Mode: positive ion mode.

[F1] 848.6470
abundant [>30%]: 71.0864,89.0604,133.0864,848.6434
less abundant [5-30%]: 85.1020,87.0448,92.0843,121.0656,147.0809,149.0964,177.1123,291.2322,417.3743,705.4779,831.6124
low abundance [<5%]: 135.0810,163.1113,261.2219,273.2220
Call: [M+NH4]+ of C46H86O12; a weak lead is CCCCCCCCCCCCCCCCCCc1ccc(OCCOCCOCCOCCOCCOCCOCCOCCOCCOCCOCCO)cc1 or something close to it. (p = 0.63). RT 245 s.
Peaks:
848.6434: C46H90NO12+ (precursor)
417.3743: C28H49O2+
291.2322: C19H31O2+
273.2220: C19H29O+
261.2219: C18H29O+
149.0964: C10H13O+
147.0809: C10H11O+
135.0810: C9H11O+
121.0656: C8H9O+
87.0448: C4H7O2+
85.1020: C6H13+
71.0864: C5H11+
Ranked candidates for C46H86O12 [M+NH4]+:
CCCCCCCCCCCCCCCCCCc1ccc(OCCOCCOCCOCCOCCOCCOCCOCCOCCOCCOCCO)cc1 63%
none of these 37%

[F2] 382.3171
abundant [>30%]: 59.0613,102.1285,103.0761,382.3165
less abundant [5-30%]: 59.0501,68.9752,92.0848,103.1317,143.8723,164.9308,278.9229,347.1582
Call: Low-mass fragments fit 103.0761 C5H11O2+, 102.1285 C6H16N+, 59.0613 C2H7N2+, 59.0501 C3H7O+. Formula: undetermined. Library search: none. RT 245 s.

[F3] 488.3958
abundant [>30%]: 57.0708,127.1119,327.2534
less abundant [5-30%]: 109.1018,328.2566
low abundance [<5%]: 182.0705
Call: Tentative composition C27H54NO6+. RT 245 s.
Peaks:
327.2534: C19H35O4+
127.1119: C8H15O+
109.1018: C8H13+
57.0708: C4H9+

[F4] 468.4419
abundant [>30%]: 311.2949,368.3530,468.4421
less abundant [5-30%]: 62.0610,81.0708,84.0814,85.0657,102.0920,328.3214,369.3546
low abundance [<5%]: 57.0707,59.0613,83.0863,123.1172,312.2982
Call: Likely CCCCCCCCCCCCCCCCCC(=O)OCCN1C(C)(C)CC(O)CC1(C)C or a close isomer (C29H57NO3, [M+H]+). (p = 0.71). RT 247 s.
Peaks:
468.4421: C29H58NO3+ (precursor)
368.3530: C23H46NO2+
328.3214: C20H42NO2+
311.2949: C20H39O2+
123.1172: C9H15+
102.0920: C5H12NO+
85.0657: C5H9O+
84.0814: C5H10N+
83.0863: C6H11+
81.0708: C6H9+
62.0610: C2H8NO+
57.0707: C4H9+
Ranked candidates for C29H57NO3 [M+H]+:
CCCCCCCCCCCCCCCCCC(=O)OCCN1C(C)(C)CC(O)CC1(C)C 71%
none of these 29%

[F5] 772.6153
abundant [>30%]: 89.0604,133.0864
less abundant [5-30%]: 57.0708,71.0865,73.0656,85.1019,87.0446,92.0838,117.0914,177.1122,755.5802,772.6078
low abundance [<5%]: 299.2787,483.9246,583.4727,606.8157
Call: [M+NH4]+ of C40H82O12; a weak lead is CCCCCCCCCCCCCCCCCCOCCOCCOCCOCCOCCOCCOCCOCCOCCOCCOCCO or something close to it. Likely class: Organooxygen compounds. (p = 0.56). RT 247 s.
Peaks:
177.1122: C8H17O4+
133.0864: C6H13O3+
117.0914: C6H13O2+
89.0604: C4H9O2+
87.0446: C4H7O2+
85.1019: C6H13+
73.0656: C4H9O+
71.0865: C5H11+
57.0708: C4H9+
Ranked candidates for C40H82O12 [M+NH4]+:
CCCCCCCCCCCCCCCCCCOCCOCCOCCOCCOCCOCCOCCOCCOCCOCCOCCO 56%
none of these 44%

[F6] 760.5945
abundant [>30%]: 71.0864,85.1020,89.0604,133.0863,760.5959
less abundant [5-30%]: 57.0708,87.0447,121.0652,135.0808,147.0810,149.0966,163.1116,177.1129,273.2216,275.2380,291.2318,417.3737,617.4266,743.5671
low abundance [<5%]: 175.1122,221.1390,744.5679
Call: Likely formula C42H78O10 ([M+NH4]+, ion C42H82NO10+). (p = 0.95). RT 250 s.
Peaks:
760.5959: C42H82NO10+ (precursor)
743.5671: C42H79O10+
617.4266: C33H61O10+
417.3737: C28H49O2+
275.2380: C19H31O+
273.2216: C19H29O+
175.1122: C12H15O+
163.1116: C11H15O+
149.0966: C10H13O+
147.0810: C10H11O+
135.0808: C9H11O+
121.0652: C8H9O+
87.0447: C4H7O2+
85.1020: C6H13+
71.0864: C5H11+
57.0708: C4H9+
Ranked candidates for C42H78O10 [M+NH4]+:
CCCCCCCCCCCCCCCCCCc1ccc(OCCOCCOCCOCCOCCOCCOCCOCCOCCO)cc1 12%
CCCCCCCCCc1cccc(CCCCCCCCC)c1OCCOCCOCCOCCOCCOCCOCCOCCOCCO 7%
CCCCCCCCCc1ccc(OCCOCCOCCOCCOCCOCCOCCOCCOCCO)c(CCCCCCCCC)c1 6%
none of these 75%

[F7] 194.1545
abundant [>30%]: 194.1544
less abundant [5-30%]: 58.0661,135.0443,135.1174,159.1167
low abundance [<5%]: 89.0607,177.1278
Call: Likely formula C12H19NO ([M+H]+, ion C12H20NO+). RT 251 s.

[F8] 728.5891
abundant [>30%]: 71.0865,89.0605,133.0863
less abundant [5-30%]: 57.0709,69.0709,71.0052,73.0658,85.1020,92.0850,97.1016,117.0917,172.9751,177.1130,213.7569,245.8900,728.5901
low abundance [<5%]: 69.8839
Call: [M+NH4]+ of C38H78O11; a weak lead is CCCCCCCCCCCCCCCCCCOCCOCCOCCOCCOCCOCCOCCOCCOCCOCCO or something close to it. (p = 0.68). RT 252 s.
Peaks:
728.5901: C38H82NO11+ (precursor)
117.0917: C6H13O2+
97.1016: C7H13+
85.1020: C6H13+
73.0658: C4H9O+
71.0865: C5H11+
69.0709: C5H9+
57.0709: C4H9+
Ranked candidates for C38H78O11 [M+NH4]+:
CCCCCCCCCCCCCCCCCCOCCOCCOCCOCCOCCOCCOCCOCCOCCOCCO 68%
none of these 32%

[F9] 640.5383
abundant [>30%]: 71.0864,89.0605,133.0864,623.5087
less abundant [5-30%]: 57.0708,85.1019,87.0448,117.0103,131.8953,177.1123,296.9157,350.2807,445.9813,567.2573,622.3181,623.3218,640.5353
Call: [M+NH4]+ of C34H70O9; a weak lead is CCCCCCCCCCCCCCCCCCOCCOCCOCCOCCOCCOCCOCCOCCO or something close to it. Likely class: Organooxygen compounds. (p = 0.58). RT 260 s.
Peaks:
640.5353: C34H74NO9+ (precursor)
87.0448: C4H7O2+
85.1019: C6H13+
71.0864: C5H11+
57.0708: C4H9+
Ranked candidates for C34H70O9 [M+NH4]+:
CCCCCCCCCCCCCCCCCCOCCOCCOCCOCCOCCOCCOCCOCCO 58%
none of these 42%

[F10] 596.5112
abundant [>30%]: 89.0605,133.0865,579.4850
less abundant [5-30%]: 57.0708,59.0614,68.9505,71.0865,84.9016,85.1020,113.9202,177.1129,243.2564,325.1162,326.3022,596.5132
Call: [M+NH4]+ of C32H66O8; a weak lead is CCCCCCCCCCCCCCCCCCOCCOCCOCCOCCOCCOCCOCCO or something close to it. Likely class: Organooxygen compounds. (p = 0.57). RT 265 s.
Peaks:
596.5132: C32H70NO8+ (precursor)
579.4850: C32H67O8+
85.1020: C6H13+
71.0865: C5H11+
57.0708: C4H9+
Ranked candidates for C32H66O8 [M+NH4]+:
CCCCCCCCCCCCCCCCCCOCCOCCOCCOCCOCCOCCOCCO 57%
none of these 43%

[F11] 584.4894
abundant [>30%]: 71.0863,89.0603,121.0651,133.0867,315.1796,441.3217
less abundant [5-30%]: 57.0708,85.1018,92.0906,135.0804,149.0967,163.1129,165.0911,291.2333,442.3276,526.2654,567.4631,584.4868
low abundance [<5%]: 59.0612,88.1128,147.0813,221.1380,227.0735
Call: [M+NH4]+ of C34H62O6; a weak lead is CCCCCCCCCCOCCOCCOCCOCCOCCOc1ccc(CCCCCCCC)cc1 or something close to it. (p = 0.51). RT 272 s.
Peaks:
584.4868: C34H66NO6+ (precursor)
567.4631: C34H63O6+
441.3217: C25H45O6+
291.2333: C19H31O2+
165.0911: C10H13O2+
163.1129: C11H15O+
149.0967: C10H13O+
147.0813: C10H11O+
135.0804: C9H11O+
121.0651: C8H9O+
85.1018: C6H13+
71.0863: C5H11+
57.0708: C4H9+

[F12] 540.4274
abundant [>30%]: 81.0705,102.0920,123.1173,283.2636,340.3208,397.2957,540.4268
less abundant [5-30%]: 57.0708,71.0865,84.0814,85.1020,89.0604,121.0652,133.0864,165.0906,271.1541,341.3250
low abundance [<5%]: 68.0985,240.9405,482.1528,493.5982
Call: Likely formula C31H57NO6 ([M+H]+, ion C31H58NO6+). This scan alone may not settle the call. (p = 0.89). RT 273 s.
Peaks:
540.4268: C31H58NO6+ (precursor)
397.2957: C23H41O5+
283.2636: C18H35O2+
271.1541: C14H23O5+
123.1173: C9H15+
121.0652: C8H9O+
102.0920: C5H12NO+
85.1020: C6H13+
84.0814: C5H10N+
81.0705: C6H9+
71.0865: C5H11+
57.0708: C4H9+
Ranked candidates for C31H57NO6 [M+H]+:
CCCCCCCCCCCCCCCC(=O)OCCN1C(C)(C)CC(OC(=O)CCC(=O)O)CC1(C)C (in silico) 20%
none of these 80%

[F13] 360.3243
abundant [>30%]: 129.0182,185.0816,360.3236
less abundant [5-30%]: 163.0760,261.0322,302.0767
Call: Ion formula C22H43NNaO+; adduct and structure open. This ion alone may not settle the call. RT 273 s.

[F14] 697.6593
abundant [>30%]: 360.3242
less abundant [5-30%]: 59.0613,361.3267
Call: Tentative composition C44H86N2NaO2+. (p = 0.64). RT 275 s.
Peaks:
360.3242: C22H43NNaO+
59.0613: C2H7N2+

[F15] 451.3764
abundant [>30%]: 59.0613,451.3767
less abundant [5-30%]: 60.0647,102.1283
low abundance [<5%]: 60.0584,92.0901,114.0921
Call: Low-mass fragments fit 102.1283 C6H16N+, 59.0613 C2H7N2+. Formula: undetermined. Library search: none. RT 277 s.

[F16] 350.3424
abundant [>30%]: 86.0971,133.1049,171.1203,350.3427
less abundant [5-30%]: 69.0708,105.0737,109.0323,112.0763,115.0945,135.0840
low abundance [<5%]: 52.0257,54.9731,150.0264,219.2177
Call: Ion formula C23H44NO+; adduct and structure open. This scan alone may not settle the call. RT 279 s.

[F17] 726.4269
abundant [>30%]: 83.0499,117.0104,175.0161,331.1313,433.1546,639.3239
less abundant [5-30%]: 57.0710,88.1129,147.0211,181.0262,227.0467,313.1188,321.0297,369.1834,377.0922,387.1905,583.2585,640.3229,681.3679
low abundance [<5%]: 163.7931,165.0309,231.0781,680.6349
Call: Low-mass fragments fit 88.1129 C5H14N+, 83.0499 C5H7O+. Formula: undetermined. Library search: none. RT 281 s.

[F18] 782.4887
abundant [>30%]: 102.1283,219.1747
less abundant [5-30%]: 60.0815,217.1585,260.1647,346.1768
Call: Low-mass fragments fit 102.1283 C6H16N+, 60.0815 C3H10N+. Formula: undetermined. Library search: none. RT 281 s.

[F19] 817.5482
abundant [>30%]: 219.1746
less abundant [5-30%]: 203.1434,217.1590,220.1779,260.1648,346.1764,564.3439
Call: Likely formula C48H69N3O7 ([M+NH4]+, ion C48H73N4O7+). (p = 0.77). RT 282 s.
Peaks:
564.3439: C33H46N3O5+
346.1764: C18H24N3O4+
219.1746: C15H23O+
217.1590: C15H21O+
203.1434: C14H19O+
Ranked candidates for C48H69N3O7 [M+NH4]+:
CC(C)(C)c1cc(Cn2c(=O)n(Cc3cc(C(C)(C)C)c(O)c(C(C)(C)C)c3)c(=O)n(Cc3cc(C(C)(C)C)c(O)c(C(C)(C)CO)c3)c2=O)cc(C(C)(C)C)c1O (in silico) 6%
CC(C)(C)c1cc(Cn2c(=O)n(Cc3cc(C(C)(C)C)c(O)c(C(C)(C)C)c3)c(=O)n(C(O)c3cc(C(C)(C)C)c(O)c(C(C)(C)C)c3)c2=O)cc(C(C)(C)C)c1O (in silico) 6%
none of these 88%

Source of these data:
Organism or sample type: Homo sapiens
Preparation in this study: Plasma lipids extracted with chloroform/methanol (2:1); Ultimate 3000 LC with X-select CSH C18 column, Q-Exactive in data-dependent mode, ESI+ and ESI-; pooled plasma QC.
Method: positive mode (ESI+)
Material: plasma
Extract: chloroform/methanol (2:1)
Dataset: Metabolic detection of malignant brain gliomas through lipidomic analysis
